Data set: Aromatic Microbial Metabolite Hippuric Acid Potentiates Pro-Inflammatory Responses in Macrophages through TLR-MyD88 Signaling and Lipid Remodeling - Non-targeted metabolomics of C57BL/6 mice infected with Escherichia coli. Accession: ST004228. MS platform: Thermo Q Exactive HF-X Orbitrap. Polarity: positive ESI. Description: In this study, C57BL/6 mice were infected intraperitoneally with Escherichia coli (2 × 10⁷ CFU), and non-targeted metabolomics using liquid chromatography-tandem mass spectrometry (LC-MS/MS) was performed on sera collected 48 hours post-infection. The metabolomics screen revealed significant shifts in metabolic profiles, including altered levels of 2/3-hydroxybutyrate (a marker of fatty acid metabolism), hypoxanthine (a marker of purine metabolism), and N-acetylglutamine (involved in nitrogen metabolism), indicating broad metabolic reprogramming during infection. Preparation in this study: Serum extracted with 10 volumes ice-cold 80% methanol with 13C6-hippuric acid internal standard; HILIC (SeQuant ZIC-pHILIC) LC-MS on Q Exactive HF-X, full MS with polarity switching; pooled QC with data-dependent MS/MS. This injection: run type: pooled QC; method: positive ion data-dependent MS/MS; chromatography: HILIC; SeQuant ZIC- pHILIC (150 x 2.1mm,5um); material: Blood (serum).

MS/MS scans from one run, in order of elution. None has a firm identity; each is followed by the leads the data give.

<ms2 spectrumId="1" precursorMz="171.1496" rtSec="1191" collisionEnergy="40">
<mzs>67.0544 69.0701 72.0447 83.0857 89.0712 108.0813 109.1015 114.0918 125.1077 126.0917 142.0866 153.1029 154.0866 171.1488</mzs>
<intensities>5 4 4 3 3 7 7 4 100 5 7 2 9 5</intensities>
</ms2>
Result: C9H19N2O+; most likely C9H18N2O as [M+H]+. No structure assigned. The spectrum may be mixed.
Fragment ions: m/z 67.0544 C5H7+ (C4H12N2O lost); m/z 108.0813 C7H10N+ (C2H9NO lost); m/z 109.1015 C8H13+ (CH6N2O lost); m/z 125.1077 C7H13N2+ (C2H6O lost); m/z 126.0917 C7H12NO+ (C2H7N lost); m/z 171.1488 C9H19N2O+ precursor

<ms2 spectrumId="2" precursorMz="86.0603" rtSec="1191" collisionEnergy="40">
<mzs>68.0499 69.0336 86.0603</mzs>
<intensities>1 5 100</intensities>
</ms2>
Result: Tentatively 2-Pyrrolidinone, OC1=NCCC1 or a related isomer (C4H7NO, [M+H]+).
Candidates, with the chance of each: 2-Pyrrolidinone, OC1=NCCC1 as [M+H]+ (0.33); gamma-Aminobutyric acid, NCCCC(=O)O as [M+H-H2O]+ (0.05); none of these (0.62)
Fragment ions: m/z 68.0499 C4H6N+ (H2O lost); m/z 69.0336 C4H5O+ (NH3 lost); m/z 86.0603 C4H8NO+ precursor

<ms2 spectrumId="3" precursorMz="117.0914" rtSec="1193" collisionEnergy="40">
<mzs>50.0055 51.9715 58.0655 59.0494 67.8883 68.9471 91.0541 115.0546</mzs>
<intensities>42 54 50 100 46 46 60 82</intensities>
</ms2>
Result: The ion is C6H13O2+. May be an in-source fragment. Much of the strong signal is not assigned to this ion.

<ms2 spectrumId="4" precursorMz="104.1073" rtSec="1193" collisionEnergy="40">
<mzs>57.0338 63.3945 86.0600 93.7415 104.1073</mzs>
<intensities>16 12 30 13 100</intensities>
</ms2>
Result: The ion is C5H14NO+. A better scan would help confirm this. The spectrum may be mixed.

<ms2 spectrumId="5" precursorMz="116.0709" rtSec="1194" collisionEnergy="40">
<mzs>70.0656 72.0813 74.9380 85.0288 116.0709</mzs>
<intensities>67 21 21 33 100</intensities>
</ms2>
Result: C5H10NO2+; most likely C5H9NO2 as [M+H]+. No structure assigned. Likely class: Carboxylic acids and derivatives.
Candidates for C5H9NO2 [M+H]+, with the chance of each: Proline, O=C(O)C1CCCN1 (0.30); Allylglycine, C=CCC(N)C(=O)O (0.05); none of these (0.65)
Fragment ions: m/z 70.0656 C4H8N+ (CH2O2 lost); m/z 72.0813 C4H10N+ (CO2 lost); m/z 85.0288 C4H5O2+ (CH5N lost); m/z 116.0709 C5H10NO2+ precursor

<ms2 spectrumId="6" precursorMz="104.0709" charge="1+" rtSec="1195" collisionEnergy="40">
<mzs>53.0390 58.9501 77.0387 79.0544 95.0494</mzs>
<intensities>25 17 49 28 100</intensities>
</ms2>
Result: Tentative composition C4H10NO2+. Much of the strong signal is not assigned to this ion.

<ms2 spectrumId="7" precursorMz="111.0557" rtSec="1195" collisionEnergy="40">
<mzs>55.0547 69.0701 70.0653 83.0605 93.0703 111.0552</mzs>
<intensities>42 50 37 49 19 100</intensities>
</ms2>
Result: C5H7N2O+; most likely C5H6N2O as [M+H]+. No structure assigned. The spectrum may be mixed.

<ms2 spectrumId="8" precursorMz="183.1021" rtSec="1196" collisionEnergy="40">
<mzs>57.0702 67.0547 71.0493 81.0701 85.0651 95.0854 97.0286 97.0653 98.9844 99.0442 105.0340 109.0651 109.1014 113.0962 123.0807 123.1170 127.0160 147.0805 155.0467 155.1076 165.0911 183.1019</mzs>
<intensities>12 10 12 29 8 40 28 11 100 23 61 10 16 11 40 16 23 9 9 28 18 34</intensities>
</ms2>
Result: C10H15O3+; most likely C10H14O3 as [M+H]+. No structure assigned.
Fragment ions: m/z 57.0702 C4H9+ (C6H6O3 lost); m/z 67.0547 C5H7+ (C5H8O3 lost); m/z 71.0493 C4H7O+ (C6H8O2 lost); m/z 81.0701 C6H9+ (C4H6O3 lost); m/z 85.0651 C5H9O+ (C5H6O2 lost); m/z 95.0854 C7H11+ (C3H4O3 lost); m/z 97.0286 C5H5O2+ (C5H10O lost); m/z 97.0653 C6H9O+ (C4H6O2 lost); m/z 99.0442 C5H7O2+ (C5H8O lost); m/z 105.0340 C7H5O+ (C3H10O2 lost); m/z 109.0651 C7H9O+ (C3H6O2 lost); m/z 109.1014 C8H13+ (C2H2O3 lost); m/z 113.0962 C7H13O+ (C3H2O2 lost); m/z 123.0807 C8H11O+ (C2H4O2 lost); m/z 147.0805 C10H11O+ (2 H2O lost); m/z 155.1076 C9H15O2+ (CO lost); m/z 165.0911 C10H13O2+ (H2O lost); m/z 183.1019 C10H15O3+ precursor

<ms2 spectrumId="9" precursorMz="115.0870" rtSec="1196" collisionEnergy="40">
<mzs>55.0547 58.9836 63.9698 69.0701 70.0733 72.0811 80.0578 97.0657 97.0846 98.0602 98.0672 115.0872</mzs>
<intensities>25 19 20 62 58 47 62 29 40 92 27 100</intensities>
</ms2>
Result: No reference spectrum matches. Formula: undetermined. Precursor loses NH3 to 98.0602, HNCO to 72.0811. Small ions: 98.0602 C5H8NO+, 72.0811 C4H10N+, 69.0701 C5H9+, 55.0547 C4H7+. The spectrum may be mixed.

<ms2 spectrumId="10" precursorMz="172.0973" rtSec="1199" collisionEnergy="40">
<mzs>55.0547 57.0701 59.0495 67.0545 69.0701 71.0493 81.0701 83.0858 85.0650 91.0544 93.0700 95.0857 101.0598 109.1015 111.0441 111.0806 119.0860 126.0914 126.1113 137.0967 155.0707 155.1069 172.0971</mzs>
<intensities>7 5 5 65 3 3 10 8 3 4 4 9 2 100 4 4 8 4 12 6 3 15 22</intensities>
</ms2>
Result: The ion is C8H14NO3+. The spectrum may be mixed.

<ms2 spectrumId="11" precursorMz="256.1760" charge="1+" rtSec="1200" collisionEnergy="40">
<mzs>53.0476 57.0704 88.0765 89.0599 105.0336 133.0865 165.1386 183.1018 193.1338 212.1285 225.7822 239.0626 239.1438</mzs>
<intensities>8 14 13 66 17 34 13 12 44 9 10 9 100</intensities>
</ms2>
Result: The ion is C10H26NO6+. A better scan would help confirm this. The spectrum may be mixed.

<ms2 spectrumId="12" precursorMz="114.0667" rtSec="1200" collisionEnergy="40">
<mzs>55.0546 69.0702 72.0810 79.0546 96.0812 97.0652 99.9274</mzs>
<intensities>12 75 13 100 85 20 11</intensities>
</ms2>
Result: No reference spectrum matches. Formula: undetermined. Small ions: 97.0652 C6H9O+, 69.0702 C5H9+, 55.0546 C4H7+. The spectrum may be mixed.

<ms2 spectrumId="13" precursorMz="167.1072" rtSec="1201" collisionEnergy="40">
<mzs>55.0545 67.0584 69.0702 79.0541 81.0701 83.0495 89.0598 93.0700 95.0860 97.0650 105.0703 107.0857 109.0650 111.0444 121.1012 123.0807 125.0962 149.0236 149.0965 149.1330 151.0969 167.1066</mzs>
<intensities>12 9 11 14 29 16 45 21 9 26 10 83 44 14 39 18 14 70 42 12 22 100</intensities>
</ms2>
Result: C10H15O2+; most likely C10H14O2 as [M+H]+. No structure assigned.
Fragment ions: m/z 55.0545 C4H7+ (C6H8O2 lost); m/z 69.0702 C5H9+ (C5H6O2 lost); m/z 79.0541 C6H7+ (C4H8O2 lost); m/z 81.0701 C6H9+ (C4H6O2 lost); m/z 83.0495 C5H7O+ (C5H8O lost); m/z 93.0700 C7H9+ (C3H6O2 lost); m/z 95.0860 C7H11+ (C3H4O2 lost); m/z 97.0650 C6H9O+ (C4H6O lost); m/z 105.0703 C8H9+ (C2H6O2 lost); m/z 107.0857 C8H11+ (C2H4O2 lost); m/z 109.0650 C7H9O+ (C3H6O lost); m/z 111.0444 C6H7O2+ (C4H8 lost); m/z 121.1012 C9H13+ (CH2O2 lost); m/z 123.0807 C8H11O+ (C2H4O lost); m/z 125.0962 C8H13O+ (C2H2O lost); m/z 149.0965 C10H13O+ (H2O lost); m/z 167.1066 C10H15O2+ precursor

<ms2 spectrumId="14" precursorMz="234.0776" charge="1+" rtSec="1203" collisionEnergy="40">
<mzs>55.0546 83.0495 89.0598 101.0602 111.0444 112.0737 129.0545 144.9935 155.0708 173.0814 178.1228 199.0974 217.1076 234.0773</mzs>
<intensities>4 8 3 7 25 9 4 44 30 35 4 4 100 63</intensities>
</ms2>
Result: Tentative composition C7H17NNaO4S+. The spectrum may be mixed.

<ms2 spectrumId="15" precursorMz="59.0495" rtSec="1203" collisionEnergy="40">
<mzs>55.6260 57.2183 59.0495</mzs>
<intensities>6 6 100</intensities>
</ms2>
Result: The ion is C3H7O+. May be an in-source fragment. The spectrum may be mixed.
